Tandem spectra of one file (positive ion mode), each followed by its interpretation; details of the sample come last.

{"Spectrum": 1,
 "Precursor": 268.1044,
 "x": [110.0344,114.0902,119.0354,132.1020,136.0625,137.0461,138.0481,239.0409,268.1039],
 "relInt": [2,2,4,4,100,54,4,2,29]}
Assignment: Likely Adenosine, Nc1ncnc2c1ncn2C1OC(CO)C(O)C1O (C10H13N5O4, [M+H]+). Confidence 0.82. It comes off at 0.6 min.
Chance of each structure for C10H13N5O4 [M+H]+: Adenosine, Nc1ncnc2c1ncn2C1OC(CO)C(O)C1O 0.82 | not listed 0.18
Annotated peaks: 119.0354 C5H3N4+ | 136.0625 C5H6N5+ protonated adenine | 137.0461 C5H5N4O+ | 268.1039 C10H14N5O4+ precursor

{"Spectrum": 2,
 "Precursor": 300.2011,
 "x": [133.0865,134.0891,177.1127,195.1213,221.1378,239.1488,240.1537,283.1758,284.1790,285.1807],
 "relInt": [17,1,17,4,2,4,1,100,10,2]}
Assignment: Tentatively Hexaethylene glycol, OCCOCCOCCOCCOCCOCCO (C12H26O7, [M+NH4]+). Confidence 0.64. It comes off at 3.1 min.
Chance of each structure for C12H26O7 [M+NH4]+: Hexaethylene glycol, OCCOCCOCCOCCOCCOCCO 0.64 | not listed 0.36
Annotated peaks: 133.0865 C6H13O3+ | 239.1488 C10H23O6+ | 283.1758 C12H27O7+

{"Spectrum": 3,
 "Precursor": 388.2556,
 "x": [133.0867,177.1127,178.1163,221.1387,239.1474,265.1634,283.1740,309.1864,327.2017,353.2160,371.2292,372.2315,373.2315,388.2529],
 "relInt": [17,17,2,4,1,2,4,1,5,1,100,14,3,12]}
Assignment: Likely Octaethylene glycol, OCCOCCOCCOCCOCCOCCOCCOCCO (C16H34O9, [M+NH4]+). Likely class: Organooxygen compounds. Confidence 0.89. It comes off at 3.4 min.
Chance of each structure for C16H34O9 [M+NH4]+: Octaethylene glycol, OCCOCCOCCOCCOCCOCCOCCOCCO 0.89 | not listed 0.11
Annotated peaks: 133.0867 C6H13O3+ from *CCOCCOCCO | 177.1127 C8H17O4+ from *CCOCCOCCOCCO | 327.2017 C14H31O8+ from *OCCOCCOCCOCCOCCOCCOCCO | 371.2292 C16H35O9+ | 388.2529 C16H38NO9+ precursor

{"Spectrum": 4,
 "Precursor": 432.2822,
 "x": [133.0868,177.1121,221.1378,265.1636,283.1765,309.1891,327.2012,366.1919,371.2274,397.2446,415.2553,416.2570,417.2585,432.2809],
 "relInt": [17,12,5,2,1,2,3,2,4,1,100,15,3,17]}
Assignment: Likely Nonaethylene glycol, OCCOCCOCCOCCOCCOCCOCCOCCOCCO (C18H38O10, [M+NH4]+). Likely class: Organooxygen compounds. Confidence 0.86. It comes off at 3.6 min.
Chance of each structure for C18H38O10 [M+NH4]+: Nonaethylene glycol, OCCOCCOCCOCCOCCOCCOCCOCCOCCO 0.86 | not listed 0.14
Annotated peaks: 133.0868 C6H13O3+ from *CCOCCOCCO | 177.1121 C8H17O4+ from *CCOCCOCCOCCO | 221.1378 C10H21O5+ from *CCOCCOCCOCCOCCO | 415.2553 C18H39O10+ | 432.2809 C18H42NO10+ precursor

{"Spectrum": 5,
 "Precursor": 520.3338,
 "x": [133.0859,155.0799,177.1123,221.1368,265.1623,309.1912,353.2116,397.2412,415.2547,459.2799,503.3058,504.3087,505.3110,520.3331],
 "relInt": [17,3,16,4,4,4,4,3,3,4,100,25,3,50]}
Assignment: Likely undecaethylene glycol, OCCOCCOCCOCCOCCOCCOCCOCCOCCOCCOCCO (C22H46O12, [M+NH4]+). Confidence 0.84. It comes off at 3.8 min.
Chance of each structure for C22H46O12 [M+NH4]+: undecaethylene glycol, OCCOCCOCCOCCOCCOCCOCCOCCOCCOCCOCCO 0.84 | not listed 0.16
Annotated peaks: 133.0859 C6H13O3+ from *CCOCCOCCO | 177.1123 C8H17O4+ from *CCOCCOCCOCCO | 221.1368 C10H21O5+ from *CCOCCOCCOCCOCCO | 503.3058 C22H47O12+ | 520.3331 C22H50NO12+ precursor

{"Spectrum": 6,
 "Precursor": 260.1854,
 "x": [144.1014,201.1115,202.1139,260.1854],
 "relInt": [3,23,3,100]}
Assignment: Best ion formula, uncertain: C13H26NO4+. Confidence 0.90. It comes off at 3.8 min.
Annotated peaks: 144.1014 C7H14NO2+ | 201.1115 C10H17O4+ | 260.1854 C13H26NO4+ precursor

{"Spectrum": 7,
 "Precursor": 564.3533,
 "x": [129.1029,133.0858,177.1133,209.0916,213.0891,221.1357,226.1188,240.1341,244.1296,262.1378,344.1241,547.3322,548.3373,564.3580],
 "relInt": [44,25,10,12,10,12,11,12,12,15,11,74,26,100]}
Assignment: No confident match or formula. It comes off at 3.9 min.

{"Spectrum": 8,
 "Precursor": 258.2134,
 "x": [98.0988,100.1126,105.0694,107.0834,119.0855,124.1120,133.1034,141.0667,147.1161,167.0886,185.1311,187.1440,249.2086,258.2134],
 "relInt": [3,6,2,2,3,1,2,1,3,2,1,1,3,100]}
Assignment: Unassigned. It comes off at 4.0 min.

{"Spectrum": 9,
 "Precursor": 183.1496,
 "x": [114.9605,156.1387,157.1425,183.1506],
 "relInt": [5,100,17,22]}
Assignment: Ion C10H19N2O+, likely [M+H]+ of C10H18N2O; structure open. Confidence 0.87. It comes off at 4.4 min.
Annotated peaks: 156.1387 C9H18NO+ | 183.1506 C10H19N2O+ precursor

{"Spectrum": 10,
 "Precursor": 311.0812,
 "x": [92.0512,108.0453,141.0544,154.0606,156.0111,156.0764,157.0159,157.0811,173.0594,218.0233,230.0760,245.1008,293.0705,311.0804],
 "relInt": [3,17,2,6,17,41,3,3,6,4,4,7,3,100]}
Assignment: Likely Sulfadimethoxine, COc1cc(NS(=O)(=O)c2ccc(N)cc2)nc(OC)n1 (C12H14N4O4S, [M+H]+). Confidence 0.78. It comes off at 4.7 min.
Chance of each structure for C12H14N4O4S [M+H]+: Sulfadimethoxine, COc1cc(NS(=O)(=O)c2ccc(N)cc2)nc(OC)n1 0.78 | sulphamoprine, COc1cc(OC)nc(NS(=O)(=O)c2ccc(N)cc2)n1 0.09 | Sulfadoxine, COc1ncnc(NS(=O)(=O)c2ccc(N)cc2)c1OC 0.05 | not listed 0.08
Annotated peaks: 108.0453 C6H6NO+ | 141.0544 C7H9O3+ | 154.0606 C6H8N3O2+ from *Nc1cc(OC)nc(OC)n1 | 156.0111 C6H6NO2S+ from *S(=O)(=O)c1ccc(N)cc1 | 156.0764 C6H10N3O2+ from *Nc1cc(OC)nc(OC)n1 | 218.0233 C6H8N3O4S+ from *S(=O)(=O)Nc1cc(OC)nc(OC)n1 | 293.0705 C12H13N4O3S+ | 311.0804 C12H15N4O4S+ precursor

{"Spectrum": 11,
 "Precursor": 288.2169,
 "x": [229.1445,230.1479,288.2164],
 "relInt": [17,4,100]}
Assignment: Composition C15H30NO4+; not identified further. Likely class: Fatty Acyls. This scan alone may not settle the call. Confidence 0.98. It comes off at 5.0 min.
Annotated peaks: 229.1445 C12H21O4+ | 288.2164 C15H30NO4+ precursor

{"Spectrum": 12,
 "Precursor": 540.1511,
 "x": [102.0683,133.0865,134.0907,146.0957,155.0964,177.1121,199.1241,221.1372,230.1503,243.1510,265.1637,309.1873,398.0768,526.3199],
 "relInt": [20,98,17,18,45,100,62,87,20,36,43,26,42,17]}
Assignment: Likely piperacillin, CCN1CCN(C(=O)NC(C(=O)NC2C(=O)N3C2SC(C)(C)C3C(=O)O)c2ccccc2)C(=O)C1=O or a close isomer (C23H27N5O7S, [M+Na]+). Confidence 0.78. It comes off at 5.0 min.
Chance of each structure for C23H27N5O7S [M+Na]+: piperacillin, CCN1CCN(C(=O)NC(C(=O)NC2C(=O)N3C2SC(C)(C)C3C(=O)O)c2ccccc2)C(=O)C1=O 0.49 | CCN1CCN(C(=O)NCC(=O)N(c2ccccc2)C2C(=O)N3C2SC(C)(C)C3C(=O)O)C(=O)C1=O 0.05 | CCN1CCN(C(=O)NC(C(=O)NC2=CNC(C(=O)O)C(C)(C)SC2=O)c2ccccc2)C(=O)C1=O 0.04 | CCN1CCN(C(=O)NC(C(=O)NC2(C(=O)O)N3C(=O)CC3SC2(C)C)c2ccccc2)C(=O)C1=O 0.04 | CCN1CCN(C(=O)NN(C(=O)Cc2ccccc2)C2C(=O)N3C2SC(C)(C)C3C(=O)O)C(=O)C1=O 0.04 | not listed 0.34
Annotated peaks: 133.0865 C6H13O3+ | 146.0957 C10H12N+

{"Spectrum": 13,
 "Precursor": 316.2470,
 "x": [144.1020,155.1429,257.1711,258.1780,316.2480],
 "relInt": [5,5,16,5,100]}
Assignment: Best ion formula, uncertain: C17H34NO4+. This scan alone may not settle the call. It comes off at 5.9 min.

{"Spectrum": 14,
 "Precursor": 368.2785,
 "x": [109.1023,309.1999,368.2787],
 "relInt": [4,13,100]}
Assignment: Composition C21H38NO4+; not identified further. This scan alone may not settle the call. It comes off at 6.7 min.

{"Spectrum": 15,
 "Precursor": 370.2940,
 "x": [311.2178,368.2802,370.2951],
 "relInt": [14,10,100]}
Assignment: Composition C21H40NO4+; not identified further. This scan alone may not settle the call. It comes off at 7.0 min.

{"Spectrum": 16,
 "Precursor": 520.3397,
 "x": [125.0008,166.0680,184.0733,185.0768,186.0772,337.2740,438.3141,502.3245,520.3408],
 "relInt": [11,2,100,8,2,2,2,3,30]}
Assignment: Ion C26H51NO7P+, likely [M+H]+ of C26H50NO7P; structure open. Confidence 0.96. It comes off at 7.4 min.

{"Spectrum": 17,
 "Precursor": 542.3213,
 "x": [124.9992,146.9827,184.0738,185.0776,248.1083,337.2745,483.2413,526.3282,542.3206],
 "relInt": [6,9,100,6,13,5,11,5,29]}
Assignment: Best ion formula, uncertain: C26H50NNaO7P+. Confidence 0.87. It comes off at 7.4 min.
Annotated peaks: 146.9827 C2H5NaO4P+ | 337.2745 C21H37O3+ | 542.3206 C26H50NNaO7P+ precursor

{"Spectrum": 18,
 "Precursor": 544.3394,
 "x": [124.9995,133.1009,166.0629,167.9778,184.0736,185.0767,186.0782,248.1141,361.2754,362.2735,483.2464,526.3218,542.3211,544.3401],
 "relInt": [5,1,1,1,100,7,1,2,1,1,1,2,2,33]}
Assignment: Tentatively the lipid LPC 20:4 (C28H50NO7P, [M+H]+). Confidence 0.52. It comes off at 7.5 min.

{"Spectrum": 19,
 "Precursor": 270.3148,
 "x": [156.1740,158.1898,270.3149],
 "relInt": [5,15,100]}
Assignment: Composition C18H40N+; not identified further. May be an in-source fragment. Confidence 1.00. It comes off at 7.5 min.
Annotated peaks: 156.1740 C10H22N+ | 158.1898 C10H24N+ | 270.3149 C18H40N+ precursor

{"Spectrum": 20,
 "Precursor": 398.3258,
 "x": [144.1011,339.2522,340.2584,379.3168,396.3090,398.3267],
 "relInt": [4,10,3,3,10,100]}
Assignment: Best ion formula, uncertain: C23H44NO4+. Confidence 0.72. It comes off at 7.8 min.
Annotated peaks: 144.1011 C7H14NO2+ | 339.2522 C20H35O4+ | 398.3267 C23H44NO4+ precursor

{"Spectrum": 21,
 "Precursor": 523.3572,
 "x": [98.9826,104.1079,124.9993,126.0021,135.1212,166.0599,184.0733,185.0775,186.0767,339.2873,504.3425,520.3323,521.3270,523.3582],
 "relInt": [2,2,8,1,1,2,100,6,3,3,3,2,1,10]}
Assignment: Composition C26H53NO7P+; not identified further. Likely class: Glycerophospholipids. What was isolated is the M+1 isotope of that ion. Confidence 0.96. It comes off at 7.9 min.

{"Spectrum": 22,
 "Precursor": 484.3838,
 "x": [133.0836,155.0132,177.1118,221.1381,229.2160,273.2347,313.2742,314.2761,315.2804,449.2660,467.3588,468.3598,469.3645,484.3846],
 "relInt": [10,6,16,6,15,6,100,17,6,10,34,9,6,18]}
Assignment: Best ion formula, uncertain: C24H54NO8+. This scan alone may not settle the call. Much of the strong signal is not assigned to this ion. It comes off at 7.9 min.

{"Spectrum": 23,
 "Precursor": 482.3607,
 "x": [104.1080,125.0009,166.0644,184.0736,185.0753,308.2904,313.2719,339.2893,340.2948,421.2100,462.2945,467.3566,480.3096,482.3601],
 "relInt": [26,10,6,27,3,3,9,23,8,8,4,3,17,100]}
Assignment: Tentatively the lipid LPC O-16:0 (C24H52NO6P, [M+H]+). Confidence 0.69. It comes off at 8.0 min.
Annotated peaks: 104.1080 C5H14NO+ | 313.2719 C19H37O3+ | 339.2893 C21H39O3+ | 482.3601 C24H53NO6P+ precursor

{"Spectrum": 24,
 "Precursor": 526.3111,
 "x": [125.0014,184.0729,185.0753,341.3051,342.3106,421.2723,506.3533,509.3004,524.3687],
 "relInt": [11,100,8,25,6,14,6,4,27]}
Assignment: Likely the lipid LPS 18:0 (C24H48NO9P, [M+H]+). Confidence 0.77. It comes off at 8.4 min.
Annotated peaks: 341.3051 C21H41O3+ | 421.2723 C21H42O6P+

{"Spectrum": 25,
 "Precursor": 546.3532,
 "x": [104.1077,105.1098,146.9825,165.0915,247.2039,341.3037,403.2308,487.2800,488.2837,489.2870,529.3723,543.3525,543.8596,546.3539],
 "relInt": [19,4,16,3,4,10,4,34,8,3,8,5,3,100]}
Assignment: Tentatively the lipid LPC 18:0 (C26H54NO7P, [M+Na]+). Confidence 0.52. It comes off at 8.6 min.
Annotated peaks: 104.1077 C5H14NO+ | 146.9825 C2H5NaO4P+ | 165.0915 C10H13O2+ | 341.3037 C21H41O3+ | 487.2800 C23H45NaO7P+ | 546.3539 C26H54NNaO7P+ precursor

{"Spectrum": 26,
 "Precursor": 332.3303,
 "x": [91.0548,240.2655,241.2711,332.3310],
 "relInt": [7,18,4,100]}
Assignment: Composition C23H42N+; not identified further. This scan alone may not settle the call. It comes off at 8.6 min.

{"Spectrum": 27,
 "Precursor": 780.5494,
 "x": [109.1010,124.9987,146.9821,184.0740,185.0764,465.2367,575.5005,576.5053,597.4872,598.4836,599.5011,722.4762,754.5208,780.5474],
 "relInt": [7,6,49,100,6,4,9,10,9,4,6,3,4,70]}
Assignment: Best ion formula, uncertain: C42H80NNaO8P+. Confidence 0.62. It comes off at 9.3 min.
Annotated peaks: 109.1010 C8H13+ | 146.9821 C2H5NaO4P+ | 465.2367 C23H39NaO6P+ | 780.5474 C42H80NNaO8P+ precursor

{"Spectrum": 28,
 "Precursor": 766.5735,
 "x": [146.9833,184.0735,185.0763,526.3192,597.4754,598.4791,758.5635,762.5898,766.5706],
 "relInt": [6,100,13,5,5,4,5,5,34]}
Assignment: Composition C44H81NO7P+; not identified further. This scan alone may not settle the call. Confidence 0.94. It comes off at 9.5 min.
Annotated peaks: 146.9833 C4H4O4P+ | 766.5706 C44H81NO7P+ precursor

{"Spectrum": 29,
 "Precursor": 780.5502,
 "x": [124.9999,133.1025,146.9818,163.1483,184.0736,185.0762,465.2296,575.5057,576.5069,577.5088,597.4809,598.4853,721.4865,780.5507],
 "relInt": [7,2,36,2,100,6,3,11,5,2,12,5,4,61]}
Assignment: Best ion formula, uncertain: C42H80NNaO8P+. Likely class: Glycerophospholipids. Confidence 0.62. It comes off at 9.8 min.
Annotated peaks: 146.9818 C2H5NaO4P+ | 780.5507 C42H80NNaO8P+ precursor

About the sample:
Sample origin: Homo sapiens
Mass spectrometer: maXis
Extract: ethyl acetate:methanol:water 2:2:1
Clinical group: cystic fibrosis
Material: lung tissue
Dataset: Cystic Fibrosis Human lung tissue
MassIVE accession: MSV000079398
